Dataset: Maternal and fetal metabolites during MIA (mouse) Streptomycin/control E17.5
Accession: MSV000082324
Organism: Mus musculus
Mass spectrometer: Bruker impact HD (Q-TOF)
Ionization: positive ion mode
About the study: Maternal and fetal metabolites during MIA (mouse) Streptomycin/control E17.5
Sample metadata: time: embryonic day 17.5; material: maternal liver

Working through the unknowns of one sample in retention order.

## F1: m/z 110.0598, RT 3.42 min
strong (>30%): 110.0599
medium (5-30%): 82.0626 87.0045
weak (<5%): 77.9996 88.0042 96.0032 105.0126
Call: The ion is C6H8NO+. This scan alone may not settle the call.

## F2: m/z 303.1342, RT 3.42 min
strong (>30%): 195.0920 [C13H11N2+] 285.1238 [C16H17N2O3+ (loss of H2O)] 303.1358 [C16H19N2O4+ precursor]
medium (5-30%): 86.0976 [C5H12N+] 112.0781 128.0697 [C6H10NO2+] 144.1060 149.0911 [C5H13N2O3+] 154.0146 [C6H4NO4+] 158.0596 [C10H8NO+] 160.0950 178.0490 [C9H8NO3+] 182.0867 184.1040 200.0797 207.0911 [C14H11N2+ (loss of C2H8O4)] 223.0479 227.2059 244.0961 [C14H14NO3+ (loss of C2H5NO)] 254.1582 258.1311 271.0824 278.3442 283.1214 285.0742 286.1248 293.1025 301.1094
Call: Best ion formula, uncertain: C16H19N2O4+. (p = 0.79)

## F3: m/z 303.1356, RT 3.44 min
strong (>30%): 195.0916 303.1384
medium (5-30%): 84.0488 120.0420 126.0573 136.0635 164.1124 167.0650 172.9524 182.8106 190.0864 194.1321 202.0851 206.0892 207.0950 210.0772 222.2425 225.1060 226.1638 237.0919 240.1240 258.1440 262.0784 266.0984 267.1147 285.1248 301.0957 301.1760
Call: Precursor loses H2O to 285.1248. Formula candidates: C16H19N2O4+ (score 0.39, explains 47%). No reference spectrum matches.

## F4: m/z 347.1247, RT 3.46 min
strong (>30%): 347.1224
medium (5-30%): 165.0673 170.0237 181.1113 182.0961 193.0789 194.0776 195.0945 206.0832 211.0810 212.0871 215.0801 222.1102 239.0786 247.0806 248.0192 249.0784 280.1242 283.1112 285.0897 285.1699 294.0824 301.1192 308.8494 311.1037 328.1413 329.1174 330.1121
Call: C17H19N2O6+; most likely C17H18N2O6 as [M+H]+. No structure assigned.

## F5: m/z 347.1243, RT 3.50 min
strong (>30%): 301.1180 [C16H17N2O4+ (loss of CH2O2)] 329.1151 [C17H17N2O5+ (loss of H2O)] 347.1241 [C17H19N2O6+ precursor]
medium (5-30%): 81.0315 81.0433 85.0642 [C5H9O+] 100.0294 120.0779 128.0334 [C5H6NO3+] 149.0987 168.0815 [C12H10N+] 178.1330 185.0726 [C11H9N2O+] 195.0894 211.0890 223.0843 224.0885 235.0535 239.0796 247.0636 248.0943 265.0996 [C16H13N2O2+ (loss of CH6O4)] 277.1430 283.1015 312.1049 331.1283 345.1345 345.2264
Call: Best ion formula, uncertain: C17H19N2O6+. (p = 0.68).
Candidates for C17H18N2O6 [M+H]+, with the chance of each: 35% Nifedipine, COC(=O)C1=C(C)NC(C)=C(C(=O)OC)C1c1ccccc1[N+](=O)[O-]; 65% not listed

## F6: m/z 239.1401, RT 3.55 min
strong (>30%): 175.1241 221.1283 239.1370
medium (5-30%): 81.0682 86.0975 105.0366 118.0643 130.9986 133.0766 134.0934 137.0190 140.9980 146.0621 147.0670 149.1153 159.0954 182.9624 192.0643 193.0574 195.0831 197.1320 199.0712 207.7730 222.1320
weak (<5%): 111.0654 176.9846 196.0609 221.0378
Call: Precursor loses CH2O2 + H2O to 175.1241. By mass alone: 86.0975 C5H12N+. Often a marker: 86.0975 (leucine or isoleucine immonium); isomers are possible. Formula: undetermined. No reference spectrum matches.

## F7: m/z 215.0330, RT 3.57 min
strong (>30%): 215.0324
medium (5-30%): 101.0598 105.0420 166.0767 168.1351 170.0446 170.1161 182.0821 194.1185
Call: Best ion formula, uncertain: C10H8NaO4+. This ion alone may not settle the call.

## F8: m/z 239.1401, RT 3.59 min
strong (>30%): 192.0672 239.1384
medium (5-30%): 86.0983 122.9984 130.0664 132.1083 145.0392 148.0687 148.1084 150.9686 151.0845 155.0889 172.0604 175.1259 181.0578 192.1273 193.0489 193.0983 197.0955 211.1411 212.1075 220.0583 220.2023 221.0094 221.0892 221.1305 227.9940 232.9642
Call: Best ion formula, uncertain: C12H19N2O3+. This scan alone may not settle the call. Some main peaks are unassigned, so the spectrum may be mixed.

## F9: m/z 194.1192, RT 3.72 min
strong (>30%): 120.0814 [C8H10N+ (loss of C3H6O2)] 194.1183 [C11H16NO2+ precursor]
medium (5-30%): 102.9737 103.0565 117.0911 [C6H13O2+ (loss of C5H3N)] 121.0823 134.9723 148.0745 164.9845 165.9885 177.0063
Call: Best ion formula, uncertain: C11H16NO2+. (p = 0.68).
Candidates for C11H15NO2 [M+H]+, with the chance of each: 20% Ethyl L-phenylalanate, CCOC(=O)C(N)Cc1ccccc1; 80% not listed

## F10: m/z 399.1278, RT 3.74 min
strong (>30%): 399.1271 [C17H20N4NaO6+ precursor]
medium (5-30%): 110.0707 [C5H8N3+] 127.0395 [C6H7O3+] 196.1313 236.0982 237.0918 253.1060 283.1456 325.2390 328.2103 354.0841 392.4379 396.8352
weak (<5%): 85.0299 [C4H5O2+] 190.0833 192.0750 [C7H11N3NaO2+] 196.0902 234.0683 239.1214 239.1414 240.0585 [C7H11N3NaO5+] 270.1387 272.1340 336.1327 368.7976 373.0784 381.1133 393.0010
Call: [M+Na]+ of C17H20N4O6, probably Riboflavin, Cc1cc2nc3c(=O)[nH]c(=O)nc-3n(CC(O)C(O)C(O)CO)c2cc1C. Class: Pteridines and derivatives. This ion alone may not settle the call. (p = 0.88)

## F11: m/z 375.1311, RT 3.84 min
strong (>30%): 243.0890 [C12H11N4O2+] 375.1304 [C17H19N4O6+ precursor]
medium (5-30%): 85.0267 172.0894 216.0782 [C11H10N3O2+] 285.0973 [C14H13N4O3+ (loss of C3H6O3)] 339.1071 [C17H15N4O4+ (loss of 2 H2O)] 357.1142 360.1660
weak (<5%): 87.0405 97.0277 [C5H5O2+] 120.0778 [C3H10N3O2+] 133.0578 138.0163 198.0736 [C4H12N3O6+] 198.1074 200.0908 211.1111 214.0962 [C12H12N3O+] 244.1056 262.0502 286.2780 303.1151 314.1582 317.0663 332.1563 333.6861 358.1134
Call: Best ion formula, uncertain: C17H19N4O6+. Class: Pteridines and derivatives. (p = 0.58).
Candidates for C17H18N4O6 [M+H]+, with the chance of each: 19% Vitamin B2 aldehyde, Cc1cc2nc3c(=O)[nH]c(=O)nc-3n(CC(O)C(O)C(O)C=O)c2cc1C; 11% Cc1cc2nc3c(=O)[nH]c(=O)nc-3n(CC(O)C(O)C(=O)CO)c2cc1C; 10% Cc1cc2nc3c(=O)[nH]c(=O)nc-3n(CC3OC(O)C(O)C3O)c2cc1C; 6% 1-(a-ribofuranosyl)-lumichrome, Cc1cc2nc3c(=O)[nH]c(=O)n(C4OC(CO)C(O)C4O)c3nc2cc1C; 54% not listed

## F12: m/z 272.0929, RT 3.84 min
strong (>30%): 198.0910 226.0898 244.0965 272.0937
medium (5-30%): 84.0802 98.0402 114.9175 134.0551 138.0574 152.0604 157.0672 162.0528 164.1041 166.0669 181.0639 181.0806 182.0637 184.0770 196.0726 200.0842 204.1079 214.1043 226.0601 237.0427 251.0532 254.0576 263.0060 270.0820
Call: C15H14NO4+; most likely C15H13NO4 as [M+H]+. No structure assigned.

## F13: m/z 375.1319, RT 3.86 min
strong (>30%): 375.1330 [C17H19N4O6+ precursor]
medium (5-30%): 172.0858 198.0670 [C11H8N3O+] 243.0877 [C12H11N4O2+] 285.0966 357.1136
weak (<5%): 85.0291 [C4H5O2+] 86.0363 132.1050 143.1202 144.1001 147.0377 161.0518 173.1051 184.0949 186.1042 191.0340 [C10H7O4+] 193.0391 211.0745 227.1088 [C15H15O2+] 244.1049 302.0962 345.1125 358.1168 359.1679 360.1608 369.2149 373.1500
Call: Best ion formula, uncertain: C17H19N4O6+. (p = 0.58).
Candidates for C17H18N4O6 [M+H]+, with the chance of each: 20% Vitamin B2 aldehyde, Cc1cc2nc3c(=O)[nH]c(=O)nc-3n(CC(O)C(O)C(O)C=O)c2cc1C; 8% Cc1cc2nc3c(=O)[nH]c(=O)nc-3n(CC(O)C(O)C(=O)CO)c2cc1C; 3% Cc1cc2nc3c(=O)[nH]c(=O)nc-3n(CC3OC(O)C(O)C3O)c2cc1C; 69% not listed

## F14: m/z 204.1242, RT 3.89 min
strong (>30%): 158.1175 [C8H16NO2+ (loss of CH2O2)] 204.1233 [C9H18NO4+ precursor]
medium (5-30%): 86.0964 [C5H12N+] 132.1023 [C6H14NO2+ (loss of C3H4O2)] 186.1098
Call: The ion is C9H18NO4+. Class: Carboxylic acids and derivatives. This scan alone may not settle the call. (p = 0.97)

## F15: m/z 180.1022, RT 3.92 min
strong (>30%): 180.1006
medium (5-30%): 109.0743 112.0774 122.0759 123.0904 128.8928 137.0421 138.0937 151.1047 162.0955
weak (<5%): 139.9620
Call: Best ion formula, uncertain: C10H14NO2+.
